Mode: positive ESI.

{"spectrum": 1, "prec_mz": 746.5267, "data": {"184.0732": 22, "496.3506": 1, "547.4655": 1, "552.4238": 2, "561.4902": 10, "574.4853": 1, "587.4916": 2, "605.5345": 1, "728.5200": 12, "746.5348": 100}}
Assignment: A weak lead: PC 32:2;O, C40H76NO9P, [M+H]+. Confidence 0.66. RT = 5.0 min.
Peaks:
746.5348 precursor
728.5200 C40H75NO8P+ (loss of H2O)
574.4853 C36H64NO4+ (loss of C4H13O5P)
552.4238 C32H58NO6+ (loss of C8H19O3P)
184.0732 C5H15NO4P+

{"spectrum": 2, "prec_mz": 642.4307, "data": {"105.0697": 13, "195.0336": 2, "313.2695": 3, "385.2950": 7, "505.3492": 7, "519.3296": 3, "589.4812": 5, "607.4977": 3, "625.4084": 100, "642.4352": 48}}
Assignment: Tentative composition C38H60NO7+. Confidence 0.51. RT = 5.0 min.
Chance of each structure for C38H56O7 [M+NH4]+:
CCCCCCCCCCCCCCCC(=O)OCC(O)C1OC(c2ccc(C)cc2)OC2COC(c3ccc(C)cc3)OC21 (in silico) (10%)
none of these (90%)
Peaks:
642.4352 precursor
625.4084 C38H57O7+ (loss of NH3)
505.3492 C30H49O6+ (loss of C8H11NO)
385.2950 C22H41O5+
105.0697 C8H9+

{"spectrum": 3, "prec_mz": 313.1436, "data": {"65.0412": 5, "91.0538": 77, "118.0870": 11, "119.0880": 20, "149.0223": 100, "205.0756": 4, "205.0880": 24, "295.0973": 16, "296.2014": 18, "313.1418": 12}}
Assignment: By mass alone: 118.0870 C5H12NO2+, 91.0538 C7H7+. Possible markers: 91.0538 (benzyl or tropylium). RT = 5.1 min

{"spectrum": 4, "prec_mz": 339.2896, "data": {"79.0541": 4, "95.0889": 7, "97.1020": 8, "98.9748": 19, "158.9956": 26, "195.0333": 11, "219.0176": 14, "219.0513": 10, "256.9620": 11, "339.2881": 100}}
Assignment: Tentative composition C21H39O3+. Possibly formed in the source. RT = 5.1 min

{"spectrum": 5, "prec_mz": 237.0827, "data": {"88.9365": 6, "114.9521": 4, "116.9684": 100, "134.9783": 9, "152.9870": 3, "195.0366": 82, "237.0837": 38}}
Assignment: Likely calcium adduct ion: CaC8H21O3S+. Confidence 0.93. RT = 5.1 min

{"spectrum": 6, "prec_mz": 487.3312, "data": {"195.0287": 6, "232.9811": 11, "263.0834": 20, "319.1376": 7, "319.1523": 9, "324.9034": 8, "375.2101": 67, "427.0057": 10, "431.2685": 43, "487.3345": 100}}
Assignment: Likely formula C30H47O3P ([M+H]+, ion C30H48O3P+). Likely class: Benzene and substituted derivatives. Confidence 0.82. RT = 5.1 min.
Peaks:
487.3345 precursor
431.2685 C26H40O3P+ (loss of C4H8)
375.2101 C22H32O3P+ (loss of C8H16)
263.0834 C14H16O3P+

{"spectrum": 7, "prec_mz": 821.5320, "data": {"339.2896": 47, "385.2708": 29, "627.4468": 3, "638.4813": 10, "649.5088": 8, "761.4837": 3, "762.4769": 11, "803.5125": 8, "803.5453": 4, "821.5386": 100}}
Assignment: Tentative composition C46H78O10P+. RT = 5.1 min.
Peaks:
821.5386 precursor
638.4813 C41H67O3P+•
339.2896 C21H39O3+

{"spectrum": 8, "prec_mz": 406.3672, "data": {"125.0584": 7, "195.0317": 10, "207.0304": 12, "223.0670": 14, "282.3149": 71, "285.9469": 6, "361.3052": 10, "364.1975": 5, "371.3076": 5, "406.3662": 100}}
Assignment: Ranked ion formulas (unconfirmed): C26H48NO2+ (score 0.23, explains 32%). RT = 5.2 min

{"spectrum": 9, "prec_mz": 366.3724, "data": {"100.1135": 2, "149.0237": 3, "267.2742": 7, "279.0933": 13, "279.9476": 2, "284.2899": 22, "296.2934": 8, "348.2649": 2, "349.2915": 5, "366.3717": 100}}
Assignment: Likely formula C24H47NO ([M+H]+, ion C24H48NO+). RT = 5.2 min

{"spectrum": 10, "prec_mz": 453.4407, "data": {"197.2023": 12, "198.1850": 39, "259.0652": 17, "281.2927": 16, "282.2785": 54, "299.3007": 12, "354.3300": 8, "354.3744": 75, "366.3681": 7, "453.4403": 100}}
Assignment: Likely formula C28H56N2O2 ([M+H]+, ion C28H57N2O2+). A better scan would help confirm this. Confidence 0.77. RT = 5.2 min.
Chance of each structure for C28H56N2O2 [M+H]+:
CCCCCCCCCCCCCCCC(=O)NCCNC(=O)CCCCCCCCC (in silico) (15%)
none of these (85%)
Peaks:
453.4403 precursor
354.3744 C23H48NO+ (loss of C5H9NO)
282.2785 C18H36NO+ (loss of C10H21NO)
198.1850 C12H24NO+
197.2023 C12H25N2+

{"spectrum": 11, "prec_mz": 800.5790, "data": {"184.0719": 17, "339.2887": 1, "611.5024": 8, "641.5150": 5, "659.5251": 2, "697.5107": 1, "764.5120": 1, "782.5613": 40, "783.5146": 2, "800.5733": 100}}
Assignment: Tentative composition C44H83NO9P+. RT = 5.2 min

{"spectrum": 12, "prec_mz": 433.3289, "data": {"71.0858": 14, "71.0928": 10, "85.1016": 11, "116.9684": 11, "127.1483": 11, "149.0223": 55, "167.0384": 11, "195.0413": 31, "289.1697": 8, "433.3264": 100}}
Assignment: By mass alone: 127.1483 C9H19+, 85.1016 C6H13+, 71.0858 C5H11+. RT = 5.2 min

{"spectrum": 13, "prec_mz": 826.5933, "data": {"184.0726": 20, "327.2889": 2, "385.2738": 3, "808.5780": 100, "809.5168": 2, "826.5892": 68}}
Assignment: Tentative composition C46H85NO9P+. A better scan would help confirm this. RT = 5.3 min

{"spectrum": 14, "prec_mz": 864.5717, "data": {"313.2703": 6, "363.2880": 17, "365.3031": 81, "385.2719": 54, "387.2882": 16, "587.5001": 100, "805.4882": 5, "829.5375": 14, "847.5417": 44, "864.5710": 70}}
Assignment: Tentative composition C48H83NO10P+. RT = 5.3 min.
Peaks:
864.5710 precursor
829.5375 C48H78O9P+ (loss of H2O + NH3)
587.5001 C38H67O4+
387.2882 C25H39O3+
365.3031 C23H41O3+
363.2880 C23H39O3+

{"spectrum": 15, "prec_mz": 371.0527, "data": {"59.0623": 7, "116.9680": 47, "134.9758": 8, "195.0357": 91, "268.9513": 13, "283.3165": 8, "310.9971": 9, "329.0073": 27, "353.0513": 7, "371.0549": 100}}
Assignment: Reads as metal adduct ion. Confidence 0.78. RT = 5.3 min

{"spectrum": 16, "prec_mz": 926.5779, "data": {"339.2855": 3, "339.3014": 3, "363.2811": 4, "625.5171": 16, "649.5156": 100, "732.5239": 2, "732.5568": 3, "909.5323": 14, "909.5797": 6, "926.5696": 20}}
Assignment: Likely formula C49H81O13P ([M+NH4]+, ion C49H85NO13P+). Likely class: Glycerophospholipids. Confidence 0.84. RT = 5.3 min

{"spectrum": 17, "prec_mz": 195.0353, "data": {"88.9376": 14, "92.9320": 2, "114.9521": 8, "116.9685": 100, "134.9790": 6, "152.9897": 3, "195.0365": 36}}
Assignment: Reads as inorganic or metal-containing ion. Confidence 0.80. RT = 5.3 min

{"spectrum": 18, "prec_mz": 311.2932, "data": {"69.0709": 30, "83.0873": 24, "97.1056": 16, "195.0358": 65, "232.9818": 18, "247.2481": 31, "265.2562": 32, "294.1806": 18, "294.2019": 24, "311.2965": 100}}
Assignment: The ion is C20H39O2+. RT = 5.4 min

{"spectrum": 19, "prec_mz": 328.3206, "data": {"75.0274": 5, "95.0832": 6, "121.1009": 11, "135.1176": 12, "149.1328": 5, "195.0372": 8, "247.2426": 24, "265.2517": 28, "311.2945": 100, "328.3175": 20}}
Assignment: Probably FA 18:1 ethyl ester, C20H38O2, as [M+NH4]+. Confidence 0.71. RT = 5.4 min.
Peaks:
328.3175 precursor
311.2945 C20H39O2+ (loss of NH3)
265.2517 C18H33O+ (loss of C2H9NO)
247.2426 C18H31+ (loss of C2H11NO2)
149.1328 C11H17+ (loss of C9H25NO2)
135.1176 C10H15+ (loss of C10H27NO2)
121.1009 C9H13+

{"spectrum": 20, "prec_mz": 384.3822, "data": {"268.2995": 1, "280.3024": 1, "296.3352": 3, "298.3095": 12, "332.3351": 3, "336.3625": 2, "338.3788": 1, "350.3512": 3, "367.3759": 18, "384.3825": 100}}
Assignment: Likely formula C24H49NO2 ([M+H]+, ion C24H50NO2+). RT = 5.4 min

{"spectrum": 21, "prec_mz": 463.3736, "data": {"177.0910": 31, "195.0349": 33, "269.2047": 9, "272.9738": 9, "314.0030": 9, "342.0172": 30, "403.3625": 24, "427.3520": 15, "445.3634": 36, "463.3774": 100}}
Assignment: The ion is C29H51O4+. A better scan would help confirm this. RT = 5.4 min

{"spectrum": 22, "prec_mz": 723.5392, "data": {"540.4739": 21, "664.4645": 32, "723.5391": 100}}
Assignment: A weak lead: SM 34:2;O2, C39H77N2O6P, [M+Na]+. Confidence 0.56. RT = 5.4 min.
Peaks:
723.5391 precursor
664.4645 C36H68NNaO6P+ (loss of C3H9N)

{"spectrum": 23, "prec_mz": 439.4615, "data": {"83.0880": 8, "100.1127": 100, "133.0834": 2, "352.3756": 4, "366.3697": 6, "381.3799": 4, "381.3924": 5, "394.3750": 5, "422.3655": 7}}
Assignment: By mass alone: 100.1127 C6H14N+. Ranked ion formulas (unconfirmed): C28H59N2O+ (score 0.27, explains 36%). RT = 5.5 min

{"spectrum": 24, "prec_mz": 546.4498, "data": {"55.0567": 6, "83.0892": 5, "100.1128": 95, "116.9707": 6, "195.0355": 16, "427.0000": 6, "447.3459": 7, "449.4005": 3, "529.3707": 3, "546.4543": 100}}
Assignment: Ranked ion formulas (unconfirmed): C34H60NO4+ (score 0.54, explains 53%). Under C34H60NO4+: peaks explained: 447.3459 C28H47O4+, 100.1128 C6H14N+. RT = 5.5 min

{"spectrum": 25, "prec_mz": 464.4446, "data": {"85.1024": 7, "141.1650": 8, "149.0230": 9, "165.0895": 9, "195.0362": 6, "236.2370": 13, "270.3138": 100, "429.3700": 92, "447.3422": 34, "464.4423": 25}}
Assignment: Tentative composition C30H58NO2+. This ion alone may not settle the call. RT = 5.6 min

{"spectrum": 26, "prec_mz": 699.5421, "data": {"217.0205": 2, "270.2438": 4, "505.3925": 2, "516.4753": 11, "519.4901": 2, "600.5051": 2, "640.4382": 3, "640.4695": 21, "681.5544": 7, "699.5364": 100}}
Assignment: Likely formula C37H77N2O6P ([M+Na]+, ion C37H77N2NaO6P+). Confidence 0.89. RT = 5.6 min.
Peaks:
699.5364 precursor
640.4695 C34H68NNaO6P+ (loss of C3H9N)
600.5051 C33H72NNaO4P+ (loss of C4H5NO2)
270.2438 C16H32NO2+

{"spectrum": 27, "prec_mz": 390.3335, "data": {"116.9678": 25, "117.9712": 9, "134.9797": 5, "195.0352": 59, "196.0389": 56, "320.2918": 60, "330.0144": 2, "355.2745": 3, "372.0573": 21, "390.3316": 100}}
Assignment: The ion is C23H45NNaO2+. This ion alone may not settle the call. RT = 5.6 min

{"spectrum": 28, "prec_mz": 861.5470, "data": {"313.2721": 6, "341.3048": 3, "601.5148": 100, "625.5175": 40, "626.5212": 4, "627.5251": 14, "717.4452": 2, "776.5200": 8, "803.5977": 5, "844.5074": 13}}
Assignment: Likely formula C45H81O13P ([M+H]+, ion C45H82O13P+). Likely class: Glycerophospholipids. Confidence 0.83. RT = 5.7 min.
Peaks:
313.2721 C19H37O3+

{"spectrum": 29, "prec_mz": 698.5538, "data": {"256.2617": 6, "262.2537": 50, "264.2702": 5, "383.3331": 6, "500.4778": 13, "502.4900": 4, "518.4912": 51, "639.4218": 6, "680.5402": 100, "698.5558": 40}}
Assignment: The ion is C40H76NO8+. Likely class: Sphingolipids. Confidence 1.00. RT = 5.7 min.
Peaks:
698.5558 precursor
518.4912 C34H64NO2+ (loss of C6H12O6)
383.3331 C27H43O+
264.2702 C18H34N+
262.2537 C18H32N+
256.2617 C16H34NO+

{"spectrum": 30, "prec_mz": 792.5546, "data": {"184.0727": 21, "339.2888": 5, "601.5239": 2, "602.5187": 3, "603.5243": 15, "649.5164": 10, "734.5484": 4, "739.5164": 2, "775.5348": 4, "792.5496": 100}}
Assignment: Tentative composition C45H79NO8P+. Confidence 0.79. RT = 5.8 min.
Peaks:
792.5496 precursor
734.5484 C43H77NO6P+ (loss of C2H2O2)
339.2888 C21H39O3+
184.0727 C5H15NO4P+

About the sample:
Sample origin: Homo sapiens
This injection: method: positive mode QTOF; material: cultured liver cells; strain: Huh-7
Data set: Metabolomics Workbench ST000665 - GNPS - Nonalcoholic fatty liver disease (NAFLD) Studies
